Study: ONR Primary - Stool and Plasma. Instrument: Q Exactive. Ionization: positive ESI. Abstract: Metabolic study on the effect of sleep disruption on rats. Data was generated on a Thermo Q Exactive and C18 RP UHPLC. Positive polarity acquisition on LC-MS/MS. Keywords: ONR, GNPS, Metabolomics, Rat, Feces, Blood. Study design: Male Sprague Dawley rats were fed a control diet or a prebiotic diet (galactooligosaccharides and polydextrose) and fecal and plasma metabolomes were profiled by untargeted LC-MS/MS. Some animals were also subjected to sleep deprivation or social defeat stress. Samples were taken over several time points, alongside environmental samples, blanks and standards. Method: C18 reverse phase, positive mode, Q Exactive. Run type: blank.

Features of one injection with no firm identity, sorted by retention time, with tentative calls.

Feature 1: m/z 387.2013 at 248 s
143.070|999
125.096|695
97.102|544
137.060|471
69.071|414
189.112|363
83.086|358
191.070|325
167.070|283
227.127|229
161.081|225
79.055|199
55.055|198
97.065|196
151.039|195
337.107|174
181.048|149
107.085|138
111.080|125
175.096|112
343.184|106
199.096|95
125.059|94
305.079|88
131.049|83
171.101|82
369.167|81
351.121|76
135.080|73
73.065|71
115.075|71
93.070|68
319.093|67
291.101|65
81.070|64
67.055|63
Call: Likely formula C19H30O8 ([M+H]+, ion C19H31O8+). Confidence 0.78.
Peaks:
55.055 = C4H7+
67.055 = C5H7+
69.071 = C5H9+
73.065 = C4H9O+
79.055 = C6H7+
81.070 = C6H9+
83.086 = C6H11+
93.070 = C7H9+
97.065 = C6H9O+
97.102 = C7H13+
107.085 = C8H11+
111.080 = C7H11O+
115.075 = C6H11O2+
125.059 = C7H9O2+
125.096 = C8H13O+
131.049 = C9H7O+
135.080 = C9H11O+
137.060 = C8H9O2+
143.070 = C7H11O3+
151.039 = C8H7O3+
161.081 = C7H13O4+
167.070 = C9H11O3+
189.112 = C9H17O4+
191.070 = C11H11O3+
199.096 = C10H15O4+

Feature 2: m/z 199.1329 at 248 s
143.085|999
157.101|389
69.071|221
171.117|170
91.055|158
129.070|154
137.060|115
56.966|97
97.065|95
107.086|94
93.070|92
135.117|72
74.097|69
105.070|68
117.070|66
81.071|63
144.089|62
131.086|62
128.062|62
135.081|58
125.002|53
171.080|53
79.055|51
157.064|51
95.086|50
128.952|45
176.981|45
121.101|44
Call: Composition C11H19O3+; not identified further.

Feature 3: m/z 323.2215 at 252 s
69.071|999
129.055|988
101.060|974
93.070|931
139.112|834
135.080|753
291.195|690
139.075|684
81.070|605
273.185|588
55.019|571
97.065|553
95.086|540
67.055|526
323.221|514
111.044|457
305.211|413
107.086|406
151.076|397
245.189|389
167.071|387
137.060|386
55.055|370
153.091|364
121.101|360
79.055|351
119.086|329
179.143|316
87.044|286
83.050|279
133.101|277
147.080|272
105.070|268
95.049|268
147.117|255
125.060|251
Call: A weak lead: FA 18:4;O2 methyl ester, C19H30O4, [M+H]+. Confidence 0.51.
Peaks:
55.019 = C3H3O+
55.055 = C4H7+
67.055 = C5H7+
69.071 = C5H9+
79.055 = C6H7+
81.070 = C6H9+
83.050 = C5H7O+
87.044 = C4H7O2+
93.070 = C7H9+
95.049 = C6H7O+
95.086 = C7H11+
97.065 = C6H9O+
101.060 = C5H9O2+
105.070 = C8H9+
107.086 = C8H11+
111.044 = C6H7O2+
119.086 = C9H11+
121.101 = C9H13+
125.060 = C7H9O2+
129.055 = C6H9O3+
133.101 = C10H13+
135.080 = C9H11O+
137.060 = C8H9O2+
139.075 = C8H11O2+
139.112 = C9H15O+
147.080 = C10H11O+
147.117 = C11H15+
151.076 = C9H11O2+
153.091 = C9H13O2+
167.071 = C9H11O3+
179.143 = C12H19O+
273.185 = C18H25O2+ (loss of CH6O2)
291.195 = C18H27O3+ (loss of CH4O)
305.211 = C19H29O3+ (loss of H2O)
323.221 = precursor

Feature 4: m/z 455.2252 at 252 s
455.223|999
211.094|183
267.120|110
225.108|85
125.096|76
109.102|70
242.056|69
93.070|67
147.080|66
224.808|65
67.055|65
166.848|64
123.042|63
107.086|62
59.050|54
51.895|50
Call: Tentative composition C21H36NaO9+. Confidence 0.55.
Peaks:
67.055 = C5H7+
93.070 = C7H9+
107.086 = C8H11+
109.102 = C8H13+
123.042 = C5H8NaO2+
125.096 = C8H13O+
147.080 = C10H11O+
211.094 = C9H16NaO4+
267.120 = C12H20NaO5+
455.223 = precursor

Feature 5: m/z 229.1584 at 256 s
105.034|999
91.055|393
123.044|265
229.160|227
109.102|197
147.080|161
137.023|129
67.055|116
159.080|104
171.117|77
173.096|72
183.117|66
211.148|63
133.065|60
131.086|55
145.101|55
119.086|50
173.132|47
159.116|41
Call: Composition C16H21O+; not identified further. A better scan would help confirm this. Confidence 0.97.
Peaks:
67.055 = C5H7+
91.055 = C7H7+
105.034 = C7H5O+
109.102 = C8H13+
119.086 = C9H11+
131.086 = C10H11+ (loss of C6H10O)
133.065 = C9H9O+ (loss of C7H12)
145.101 = C11H13+ (loss of C5H8O)
147.080 = C10H11O+ (loss of C6H10)
159.080 = C11H11O+ (loss of C5H10)
159.116 = C12H15+ (loss of C4H6O)
171.117 = C13H15+ (loss of C3H6O)
173.096 = C12H13O+ (loss of C4H8)
173.132 = C13H17+ (loss of C3H4O)
183.117 = C14H15+ (loss of C2H6O)
211.148 = C16H19+ (loss of H2O)
229.160 = precursor

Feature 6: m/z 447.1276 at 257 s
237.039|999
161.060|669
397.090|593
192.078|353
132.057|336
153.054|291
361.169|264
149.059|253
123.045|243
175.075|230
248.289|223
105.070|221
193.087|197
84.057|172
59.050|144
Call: Candidate ion formulas, none certain: C16H24N4O9P+, score 0.17. Small ions: 153.054 C8H9O3+, 123.045 C7H7O2+, 105.070 C8H9+.

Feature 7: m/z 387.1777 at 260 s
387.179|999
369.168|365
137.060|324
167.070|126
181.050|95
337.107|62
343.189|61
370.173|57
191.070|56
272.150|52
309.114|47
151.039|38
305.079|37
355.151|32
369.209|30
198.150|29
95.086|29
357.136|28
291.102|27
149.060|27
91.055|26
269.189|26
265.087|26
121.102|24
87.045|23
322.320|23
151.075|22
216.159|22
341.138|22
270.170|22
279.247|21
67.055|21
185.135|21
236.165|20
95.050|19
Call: Tentative composition C20H28NaO6+. Confidence 0.66.
Peaks:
67.055 = C5H7+
87.045 = C4H7O2+
91.055 = C7H7+
95.050 = C6H7O+
95.086 = C7H11+
121.102 = C9H13+
137.060 = C8H9O2+
149.060 = C9H9O2+
151.039 = C8H7O3+
167.070 = C9H11O3+
181.050 = C9H9O4+
191.070 = C11H11O3+
269.189 = C17H26NaO+
343.189 = C19H28NaO4+ (loss of CO2)
355.151 = C19H24NaO5+ (loss of CH4O)
369.168 = C20H26NaO5+ (loss of H2O)
387.179 = precursor

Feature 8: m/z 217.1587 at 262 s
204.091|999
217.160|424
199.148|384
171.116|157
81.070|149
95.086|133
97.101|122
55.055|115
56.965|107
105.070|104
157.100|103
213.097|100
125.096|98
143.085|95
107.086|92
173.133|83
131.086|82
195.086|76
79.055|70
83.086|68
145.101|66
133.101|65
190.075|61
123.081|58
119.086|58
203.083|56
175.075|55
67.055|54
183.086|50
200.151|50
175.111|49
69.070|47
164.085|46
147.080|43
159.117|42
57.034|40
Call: Composition C15H21O+; not identified further.

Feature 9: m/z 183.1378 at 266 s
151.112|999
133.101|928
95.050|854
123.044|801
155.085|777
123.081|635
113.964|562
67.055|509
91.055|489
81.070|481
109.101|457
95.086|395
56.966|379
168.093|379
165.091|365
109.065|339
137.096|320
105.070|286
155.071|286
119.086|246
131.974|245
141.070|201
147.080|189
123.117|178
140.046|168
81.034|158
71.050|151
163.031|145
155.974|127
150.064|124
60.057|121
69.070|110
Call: A weak lead: FA 10:2 methyl ester, C11H18O2, [M+H]+. Confidence 0.56.
Peaks:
67.055 = C5H7+
69.070 = C5H9+
71.050 = C4H7O+
81.034 = C5H5O+
81.070 = C6H9+
91.055 = C7H7+ (loss of C4H12O2)
95.050 = C6H7O+ (loss of C5H12O)
95.086 = C7H11+ (loss of C4H8O2)
105.070 = C8H9+ (loss of C3H10O2)
109.065 = C7H9O+ (loss of C4H10O)
109.101 = C8H13+ (loss of C3H6O2)
119.086 = C9H11+ (loss of C2H8O2)
123.081 = C8H11O+ (loss of C3H8O)
123.117 = C9H15+ (loss of C2H4O2)
133.101 = C10H13+ (loss of CH6O2)
137.096 = C9H13O+ (loss of C2H6O)
151.112 = C10H15O+ (loss of CH4O)

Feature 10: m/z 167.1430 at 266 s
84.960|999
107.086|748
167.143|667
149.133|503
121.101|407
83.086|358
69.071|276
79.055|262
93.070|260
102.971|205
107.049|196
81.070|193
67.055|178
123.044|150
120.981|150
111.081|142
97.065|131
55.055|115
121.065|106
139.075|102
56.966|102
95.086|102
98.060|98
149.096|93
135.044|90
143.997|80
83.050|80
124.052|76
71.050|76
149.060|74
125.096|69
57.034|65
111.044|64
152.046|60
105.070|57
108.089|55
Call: Likely formula C11H18O ([M+H]+, ion C11H19O+). Confidence 0.72.
Peaks:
55.055 = C4H7+
57.034 = C3H5O+
67.055 = C5H7+
69.071 = C5H9+ (loss of C6H10O)
71.050 = C4H7O+ (loss of C7H12)
79.055 = C6H7+ (loss of C5H12O)
81.070 = C6H9+ (loss of C5H10O)
83.050 = C5H7O+ (loss of C6H12)
83.086 = C6H11+ (loss of C5H8O)
93.070 = C7H9+ (loss of C4H10O)
95.086 = C7H11+ (loss of C4H8O)
97.065 = C6H9O+ (loss of C5H10)
105.070 = C8H9+ (loss of C3H10O)
107.086 = C8H11+ (loss of C3H8O)
111.081 = C7H11O+ (loss of C4H8)
121.101 = C9H13+ (loss of C2H6O)
125.096 = C8H13O+ (loss of C3H6)
149.133 = C11H17+ (loss of H2O)
167.143 = precursor

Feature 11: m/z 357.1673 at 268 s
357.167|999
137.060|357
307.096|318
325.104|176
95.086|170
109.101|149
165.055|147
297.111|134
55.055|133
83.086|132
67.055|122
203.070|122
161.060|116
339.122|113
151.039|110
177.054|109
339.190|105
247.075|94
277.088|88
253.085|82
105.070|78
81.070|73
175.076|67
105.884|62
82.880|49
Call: Tentative composition C19H26NaO5+. Confidence 0.70.
Peaks:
55.055 = C4H7+
67.055 = C5H7+
81.070 = C6H9+
83.086 = C6H11+
95.086 = C7H11+
105.070 = C8H9+
109.101 = C8H13+
137.060 = C8H9O2+
151.039 = C8H7O3+
161.060 = C10H9O2+
165.055 = C9H9O3+
175.076 = C11H11O2+
177.054 = C10H9O3+
203.070 = C12H11O3+
357.167 = precursor

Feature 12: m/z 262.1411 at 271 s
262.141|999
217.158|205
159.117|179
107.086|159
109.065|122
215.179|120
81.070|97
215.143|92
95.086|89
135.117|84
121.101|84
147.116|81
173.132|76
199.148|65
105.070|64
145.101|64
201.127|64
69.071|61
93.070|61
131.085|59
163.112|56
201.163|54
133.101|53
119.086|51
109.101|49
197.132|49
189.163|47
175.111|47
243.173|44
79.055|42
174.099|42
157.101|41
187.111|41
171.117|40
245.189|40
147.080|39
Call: Likely formula C13H21NO3 ([M+Na]+, ion C13H21NNaO3+). Another ion of the same compound would help confirm this. Confidence 0.76.
Peaks:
69.071 = C5H9+
79.055 = C6H7+
81.070 = C6H9+
93.070 = C7H9+
95.086 = C7H11+
105.070 = C8H9+
107.086 = C8H11+
109.065 = C7H9O+
109.101 = C8H13+
119.086 = C9H11+
121.101 = C9H13+
131.085 = C10H11+
133.101 = C10H13+
135.117 = C10H15+
145.101 = C11H13+
147.080 = C10H11O+
147.116 = C11H15+
157.101 = C12H13+
159.117 = C12H15+
163.112 = C11H15O+ (loss of C2H6NNaO2)
171.117 = C13H15+ (loss of H6NNaO3)
173.132 = C13H17+ (loss of H4NNaO3)
175.111 = C12H15O+ (loss of CH6NNaO2)
187.111 = C13H15O+ (loss of H6NNaO2)
262.141 = precursor

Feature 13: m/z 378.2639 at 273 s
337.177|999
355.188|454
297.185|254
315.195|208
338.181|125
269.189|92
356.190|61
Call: Likely formula C22H32O4 ([M+NH4]+, ion C22H36NO4+). Much of the strong signal is not assigned to this ion.

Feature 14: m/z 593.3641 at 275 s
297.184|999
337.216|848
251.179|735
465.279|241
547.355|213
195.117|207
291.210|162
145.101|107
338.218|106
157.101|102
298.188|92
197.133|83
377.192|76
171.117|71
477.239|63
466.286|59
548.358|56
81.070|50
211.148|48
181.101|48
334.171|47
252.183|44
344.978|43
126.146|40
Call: The ion at 297.184 would be the monomer if this is a proton-bound dimer. Small ions: 171.117 C13H15+, 157.101 C12H13+, 81.070 C6H9+.

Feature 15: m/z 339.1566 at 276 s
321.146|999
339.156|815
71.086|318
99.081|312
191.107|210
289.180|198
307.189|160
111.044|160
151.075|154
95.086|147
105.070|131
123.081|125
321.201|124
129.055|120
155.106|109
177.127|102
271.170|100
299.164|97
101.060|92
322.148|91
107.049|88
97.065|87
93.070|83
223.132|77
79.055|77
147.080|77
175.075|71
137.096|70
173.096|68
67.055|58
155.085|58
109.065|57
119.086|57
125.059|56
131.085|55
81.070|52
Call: Mass differences fit H2O to 321.146. Small ions: 137.096 C9H13O+, 131.085 C10H11+, 129.055 C6H9O3+, 125.059 C7H9O2+, 123.081 C8H11O+, 119.086 C9H11+, 111.044 C6H7O2+, 109.065 C7H9O+, 107.049 C7H7O+, 105.070 C8H9+, 101.060 C5H9O2+, 99.081 C6H11O+, 97.065 C6H9O+, 95.086 C7H11+, 93.070 C7H9+, 81.070 C6H9+, 79.055 C6H7+, 67.055 C5H7+.

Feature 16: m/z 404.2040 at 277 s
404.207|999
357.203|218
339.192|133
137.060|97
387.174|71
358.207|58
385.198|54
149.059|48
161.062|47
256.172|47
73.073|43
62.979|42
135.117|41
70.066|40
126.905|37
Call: Tentative composition C20H31NNaO6+.
